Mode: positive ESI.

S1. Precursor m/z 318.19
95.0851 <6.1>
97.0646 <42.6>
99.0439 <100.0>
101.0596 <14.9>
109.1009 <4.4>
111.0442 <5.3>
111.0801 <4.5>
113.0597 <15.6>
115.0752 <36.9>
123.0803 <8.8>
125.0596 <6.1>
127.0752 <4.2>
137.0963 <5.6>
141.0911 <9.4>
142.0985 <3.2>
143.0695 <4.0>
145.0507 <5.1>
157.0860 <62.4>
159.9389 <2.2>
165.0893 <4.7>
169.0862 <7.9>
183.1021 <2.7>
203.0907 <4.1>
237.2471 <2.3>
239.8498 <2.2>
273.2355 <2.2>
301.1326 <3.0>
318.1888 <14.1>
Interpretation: Low-mass fragments fit 169.0862 C9H13O3+, 157.0860 C8H13O3+, 141.0911 C8H13O2+, 137.0963 C9H13O+, 125.0596 C7H9O2+, 123.0803 C8H11O+, 115.0752 C6H11O2+, 113.0597 C6H9O2+, 111.0442 C6H7O2+, 101.0596 C5H9O2+, 99.0439 C5H7O2+, 97.0646 C6H9O+. No formula scored well. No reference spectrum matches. Elutes at 6.3 min.

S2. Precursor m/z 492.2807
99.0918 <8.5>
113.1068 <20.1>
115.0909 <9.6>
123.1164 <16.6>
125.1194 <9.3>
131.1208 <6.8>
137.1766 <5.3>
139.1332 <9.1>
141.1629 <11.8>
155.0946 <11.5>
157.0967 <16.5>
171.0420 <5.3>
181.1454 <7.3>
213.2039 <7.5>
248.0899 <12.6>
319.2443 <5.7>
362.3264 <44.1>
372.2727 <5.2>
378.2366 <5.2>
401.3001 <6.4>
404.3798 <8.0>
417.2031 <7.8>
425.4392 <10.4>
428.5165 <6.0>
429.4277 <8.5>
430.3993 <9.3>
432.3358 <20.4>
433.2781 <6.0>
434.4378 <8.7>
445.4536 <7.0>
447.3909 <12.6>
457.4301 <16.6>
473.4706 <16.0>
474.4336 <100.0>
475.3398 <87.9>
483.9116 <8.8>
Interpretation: Low-mass fragments fit 123.1164 C9H15+, 99.0918 C5H11N2+. No formula scored well. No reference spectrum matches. Elutes at 6.3 min.

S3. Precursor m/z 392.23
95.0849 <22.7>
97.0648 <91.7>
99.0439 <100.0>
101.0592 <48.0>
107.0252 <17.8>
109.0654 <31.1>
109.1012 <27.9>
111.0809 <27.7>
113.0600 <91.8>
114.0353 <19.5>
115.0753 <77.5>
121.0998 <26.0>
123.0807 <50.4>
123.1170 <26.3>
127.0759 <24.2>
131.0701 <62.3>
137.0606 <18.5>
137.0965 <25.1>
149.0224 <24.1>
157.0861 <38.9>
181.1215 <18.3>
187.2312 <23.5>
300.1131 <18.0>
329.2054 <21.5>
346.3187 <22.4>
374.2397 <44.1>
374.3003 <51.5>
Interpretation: Low-mass fragments fit 157.0861 C8H13O3+, 137.0965 C9H13O+, 131.0701 C6H11O3+, 123.1170 C9H15+, 123.0807 C8H11O+, 115.0753 C6H11O2+, 113.0600 C6H9O2+, 111.0809 C7H11O+, 109.1012 C8H13+, 99.0439 C5H7O2+, 97.0648 C6H9O+. No formula scored well. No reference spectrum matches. Elutes at 6.3 min.

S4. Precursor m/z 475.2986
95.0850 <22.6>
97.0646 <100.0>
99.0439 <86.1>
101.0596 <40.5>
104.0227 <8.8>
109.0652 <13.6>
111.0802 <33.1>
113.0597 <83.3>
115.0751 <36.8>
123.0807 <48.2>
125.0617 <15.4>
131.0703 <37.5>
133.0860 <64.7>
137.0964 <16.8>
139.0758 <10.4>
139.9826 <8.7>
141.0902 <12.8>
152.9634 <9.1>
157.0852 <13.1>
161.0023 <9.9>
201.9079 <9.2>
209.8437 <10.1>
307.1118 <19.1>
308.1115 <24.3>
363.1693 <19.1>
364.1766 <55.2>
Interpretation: Low-mass fragments fit 139.0758 C8H11O2+, 137.0964 C9H13O+, 133.0860 C6H13O3+, 131.0703 C6H11O3+, 123.0807 C8H11O+, 115.0751 C6H11O2+, 113.0597 C6H9O2+, 111.0802 C7H11O+, 109.0652 C7H9O+, 101.0596 C5H9O2+, 99.0439 C5H7O2+, 97.0646 C6H9O+. No formula scored well. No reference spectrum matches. Elutes at 6.3 min.

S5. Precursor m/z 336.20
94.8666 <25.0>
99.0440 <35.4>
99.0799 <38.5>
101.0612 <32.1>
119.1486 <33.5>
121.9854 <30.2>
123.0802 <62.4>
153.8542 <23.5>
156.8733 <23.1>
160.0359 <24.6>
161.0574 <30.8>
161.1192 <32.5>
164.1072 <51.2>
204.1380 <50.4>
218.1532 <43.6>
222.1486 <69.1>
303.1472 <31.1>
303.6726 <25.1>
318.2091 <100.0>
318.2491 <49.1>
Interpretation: Low-mass fragments fit 164.1072 C10H14NO+, 123.0802 C8H11O+, 99.0440 C5H7O2+. No formula scored well. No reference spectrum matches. Elutes at 6.4 min.

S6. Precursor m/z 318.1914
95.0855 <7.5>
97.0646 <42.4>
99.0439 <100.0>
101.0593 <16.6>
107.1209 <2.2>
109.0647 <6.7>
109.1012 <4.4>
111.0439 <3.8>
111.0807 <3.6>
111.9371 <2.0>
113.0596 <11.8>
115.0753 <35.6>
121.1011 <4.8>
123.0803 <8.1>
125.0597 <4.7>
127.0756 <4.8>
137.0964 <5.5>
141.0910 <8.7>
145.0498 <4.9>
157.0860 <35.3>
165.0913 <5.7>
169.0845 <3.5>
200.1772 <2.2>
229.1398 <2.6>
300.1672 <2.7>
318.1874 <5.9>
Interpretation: Low-mass fragments fit 157.0860 C8H13O3+, 141.0910 C8H13O2+, 137.0964 C9H13O+, 123.0803 C8H11O+, 115.0753 C6H11O2+, 113.0596 C6H9O2+, 109.0647 C7H9O+, 101.0593 C5H9O2+, 99.0439 C5H7O2+, 97.0646 C6H9O+, 95.0855 C7H11+. No formula scored well. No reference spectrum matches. Elutes at 6.4 min.

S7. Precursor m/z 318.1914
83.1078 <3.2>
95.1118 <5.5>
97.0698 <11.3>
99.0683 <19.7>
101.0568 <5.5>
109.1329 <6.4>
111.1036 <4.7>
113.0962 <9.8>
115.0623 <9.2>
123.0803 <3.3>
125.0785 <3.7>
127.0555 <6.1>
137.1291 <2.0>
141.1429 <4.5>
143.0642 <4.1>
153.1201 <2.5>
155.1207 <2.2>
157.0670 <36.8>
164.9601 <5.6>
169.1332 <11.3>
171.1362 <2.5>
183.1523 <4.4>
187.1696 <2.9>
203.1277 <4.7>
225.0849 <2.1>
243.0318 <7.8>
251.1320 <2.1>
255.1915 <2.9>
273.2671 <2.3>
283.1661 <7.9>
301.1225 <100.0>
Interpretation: Low-mass fragments fit 169.1332 C9H17N2O+, 113.0962 C7H13O+. No formula scored well. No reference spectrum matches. Elutes at 6.4 min.

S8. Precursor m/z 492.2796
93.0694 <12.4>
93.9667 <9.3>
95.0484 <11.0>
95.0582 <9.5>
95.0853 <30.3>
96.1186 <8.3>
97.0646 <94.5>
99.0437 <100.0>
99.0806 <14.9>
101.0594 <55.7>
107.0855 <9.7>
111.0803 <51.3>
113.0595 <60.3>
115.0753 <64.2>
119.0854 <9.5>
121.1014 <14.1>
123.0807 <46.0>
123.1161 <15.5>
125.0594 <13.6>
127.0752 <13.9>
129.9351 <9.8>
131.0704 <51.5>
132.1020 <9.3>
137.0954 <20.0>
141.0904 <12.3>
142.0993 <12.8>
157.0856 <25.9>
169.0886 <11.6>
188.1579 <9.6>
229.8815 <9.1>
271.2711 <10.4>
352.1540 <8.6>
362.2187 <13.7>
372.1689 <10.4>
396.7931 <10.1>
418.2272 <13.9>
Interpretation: Low-mass fragments fit 157.0856 C8H13O3+, 132.1020 C6H14NO2+, 131.0704 C6H11O3+, 127.0752 C7H11O2+, 125.0594 C7H9O2+, 123.0807 C8H11O+, 121.1014 C9H13+, 119.0854 C9H11+, 115.0753 C6H11O2+, 113.0595 C6H9O2+, 111.0803 C7H11O+, 107.0855 C8H11+, 101.0594 C5H9O2+, 99.0806 C6H11O+, 99.0437 C5H7O2+, 97.0646 C6H9O+, 95.0853 C7H11+. No formula scored well. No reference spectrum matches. Elutes at 6.4 min.

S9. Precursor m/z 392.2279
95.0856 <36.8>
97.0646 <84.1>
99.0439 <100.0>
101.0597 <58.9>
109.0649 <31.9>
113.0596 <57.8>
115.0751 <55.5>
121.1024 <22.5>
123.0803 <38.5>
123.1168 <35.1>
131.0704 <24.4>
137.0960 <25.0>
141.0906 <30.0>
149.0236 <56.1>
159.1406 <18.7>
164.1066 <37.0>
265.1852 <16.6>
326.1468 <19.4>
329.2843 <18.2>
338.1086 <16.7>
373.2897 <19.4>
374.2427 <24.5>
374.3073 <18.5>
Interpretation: Low-mass fragments fit 164.1066 C10H14NO+, 141.0906 C8H13O2+, 137.0960 C9H13O+, 131.0704 C6H11O3+, 123.1168 C9H15+, 123.0803 C8H11O+, 115.0751 C6H11O2+, 113.0596 C6H9O2+, 109.0649 C7H9O+, 101.0597 C5H9O2+, 99.0439 C5H7O2+, 97.0646 C6H9O+, 95.0856 C7H11+. No formula scored well. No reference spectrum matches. Elutes at 6.5 min.

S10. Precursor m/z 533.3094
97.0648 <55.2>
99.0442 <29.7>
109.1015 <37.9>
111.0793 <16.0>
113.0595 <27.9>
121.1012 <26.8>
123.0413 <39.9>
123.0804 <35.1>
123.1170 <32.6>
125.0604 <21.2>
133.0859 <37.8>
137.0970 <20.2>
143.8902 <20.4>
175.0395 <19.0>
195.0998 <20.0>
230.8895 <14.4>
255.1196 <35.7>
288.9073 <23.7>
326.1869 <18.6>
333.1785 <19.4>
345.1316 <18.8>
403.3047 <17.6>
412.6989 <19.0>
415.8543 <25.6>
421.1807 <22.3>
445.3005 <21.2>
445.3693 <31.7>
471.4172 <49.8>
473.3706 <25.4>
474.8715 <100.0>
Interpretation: Low-mass fragments fit 133.0859 C6H13O3+, 123.1170 C9H15+, 123.0804 C8H11O+, 121.1012 C9H13+, 113.0595 C6H9O2+, 109.1015 C8H13+, 99.0442 C5H7O2+, 97.0648 C6H9O+. No formula scored well. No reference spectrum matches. Elutes at 6.5 min.

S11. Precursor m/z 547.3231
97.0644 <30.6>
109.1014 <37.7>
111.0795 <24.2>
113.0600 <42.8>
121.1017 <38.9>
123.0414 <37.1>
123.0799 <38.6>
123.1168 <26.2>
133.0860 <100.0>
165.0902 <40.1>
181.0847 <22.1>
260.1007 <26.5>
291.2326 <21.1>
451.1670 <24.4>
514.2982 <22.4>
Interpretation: Low-mass fragments fit 133.0860 C6H13O3+, 123.1168 C9H15+, 113.0600 C6H9O2+, 109.1014 C8H13+, 97.0644 C6H9O+. No formula scored well. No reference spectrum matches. Elutes at 6.5 min.

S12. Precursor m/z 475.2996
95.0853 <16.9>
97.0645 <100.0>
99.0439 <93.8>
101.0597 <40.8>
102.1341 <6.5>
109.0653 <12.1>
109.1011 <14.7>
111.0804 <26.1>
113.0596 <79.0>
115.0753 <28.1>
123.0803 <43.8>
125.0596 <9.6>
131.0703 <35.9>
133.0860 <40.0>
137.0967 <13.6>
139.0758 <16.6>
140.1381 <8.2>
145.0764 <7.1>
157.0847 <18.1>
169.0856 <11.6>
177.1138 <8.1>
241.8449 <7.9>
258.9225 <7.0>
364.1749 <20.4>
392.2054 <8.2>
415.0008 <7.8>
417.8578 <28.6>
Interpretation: Low-mass fragments fit 145.0764 C9H9N2+, 139.0758 C8H11O2+, 133.0860 C6H13O3+, 131.0703 C6H11O3+, 125.0596 C7H9O2+, 123.0803 C8H11O+, 115.0753 C6H11O2+, 113.0596 C6H9O2+, 111.0804 C7H11O+, 109.1011 C8H13+, 109.0653 C7H9O+, 101.0597 C5H9O2+, 99.0439 C5H7O2+, 97.0645 C6H9O+, 95.0853 C7H11+. No formula scored well. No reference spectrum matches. Elutes at 6.5 min.

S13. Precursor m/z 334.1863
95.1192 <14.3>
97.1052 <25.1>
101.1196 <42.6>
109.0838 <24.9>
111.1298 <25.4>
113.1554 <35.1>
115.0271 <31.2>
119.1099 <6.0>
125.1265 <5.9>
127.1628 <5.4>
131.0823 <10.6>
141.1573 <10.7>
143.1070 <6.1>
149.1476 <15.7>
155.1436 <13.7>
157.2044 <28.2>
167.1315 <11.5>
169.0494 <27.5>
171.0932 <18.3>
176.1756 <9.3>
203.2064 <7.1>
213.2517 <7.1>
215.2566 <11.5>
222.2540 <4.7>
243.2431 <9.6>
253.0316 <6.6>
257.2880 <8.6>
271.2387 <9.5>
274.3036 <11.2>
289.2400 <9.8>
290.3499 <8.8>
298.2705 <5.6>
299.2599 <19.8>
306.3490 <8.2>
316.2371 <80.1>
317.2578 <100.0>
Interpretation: Low-mass fragments fit 143.1070 C8H15O2+. No formula scored well. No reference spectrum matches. Elutes at 6.6 min.

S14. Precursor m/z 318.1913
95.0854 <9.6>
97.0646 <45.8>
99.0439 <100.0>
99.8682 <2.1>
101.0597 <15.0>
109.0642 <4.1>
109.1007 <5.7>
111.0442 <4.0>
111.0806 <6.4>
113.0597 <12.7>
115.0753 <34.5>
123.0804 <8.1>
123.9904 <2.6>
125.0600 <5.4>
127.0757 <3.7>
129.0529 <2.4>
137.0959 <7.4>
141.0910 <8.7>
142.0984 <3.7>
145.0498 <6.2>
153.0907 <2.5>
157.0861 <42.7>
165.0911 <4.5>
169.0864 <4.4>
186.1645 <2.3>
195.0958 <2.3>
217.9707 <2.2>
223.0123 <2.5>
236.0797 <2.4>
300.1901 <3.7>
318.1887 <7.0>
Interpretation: Low-mass fragments fit 157.0861 C8H13O3+, 145.0498 C6H9O4+, 141.0910 C8H13O2+, 137.0959 C9H13O+, 125.0600 C7H9O2+, 123.0804 C8H11O+, 115.0753 C6H11O2+, 113.0597 C6H9O2+, 111.0806 C7H11O+, 101.0597 C5H9O2+, 99.0439 C5H7O2+, 97.0646 C6H9O+, 95.0854 C7H11+. No formula scored well. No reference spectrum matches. Elutes at 6.6 min.

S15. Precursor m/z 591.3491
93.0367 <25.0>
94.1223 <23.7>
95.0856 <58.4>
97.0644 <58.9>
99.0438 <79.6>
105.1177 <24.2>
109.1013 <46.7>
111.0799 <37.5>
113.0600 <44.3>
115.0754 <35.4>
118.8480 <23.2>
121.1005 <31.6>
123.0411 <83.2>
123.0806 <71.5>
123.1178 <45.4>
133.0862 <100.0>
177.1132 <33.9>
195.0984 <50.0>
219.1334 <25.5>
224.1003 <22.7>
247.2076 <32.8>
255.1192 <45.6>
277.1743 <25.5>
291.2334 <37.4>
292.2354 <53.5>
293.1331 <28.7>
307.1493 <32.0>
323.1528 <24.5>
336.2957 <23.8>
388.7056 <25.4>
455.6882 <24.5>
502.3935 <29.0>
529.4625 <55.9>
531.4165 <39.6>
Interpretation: Low-mass fragments fit 133.0862 C6H13O3+, 123.0806 C8H11O+, 115.0754 C6H11O2+, 113.0600 C6H9O2+, 109.1013 C8H13+, 99.0438 C5H7O2+, 97.0644 C6H9O+, 95.0856 C7H11+. No formula scored well. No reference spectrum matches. Elutes at 6.6 min.

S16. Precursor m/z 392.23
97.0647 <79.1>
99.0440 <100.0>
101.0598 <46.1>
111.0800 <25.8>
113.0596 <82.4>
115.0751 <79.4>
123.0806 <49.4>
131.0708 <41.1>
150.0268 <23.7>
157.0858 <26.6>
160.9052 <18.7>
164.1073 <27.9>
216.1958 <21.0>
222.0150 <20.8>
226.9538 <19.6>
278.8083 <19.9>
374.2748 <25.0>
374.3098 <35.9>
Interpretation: Low-mass fragments fit 164.1073 C10H14NO+, 157.0858 C8H13O3+, 123.0806 C8H11O+, 115.0751 C6H11O2+, 113.0596 C6H9O2+, 111.0800 C7H11O+, 101.0598 C5H9O2+, 99.0440 C5H7O2+, 97.0647 C6H9O+. No formula scored well. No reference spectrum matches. Elutes at 6.6 min.

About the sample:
MS platform: LTQ Velos ETD
Study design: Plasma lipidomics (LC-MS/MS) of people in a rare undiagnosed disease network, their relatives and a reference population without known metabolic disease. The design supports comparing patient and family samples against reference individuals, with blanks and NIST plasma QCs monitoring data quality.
Run type: blank
Method: LC-MS/MS lipidomics positive mode
Dataset: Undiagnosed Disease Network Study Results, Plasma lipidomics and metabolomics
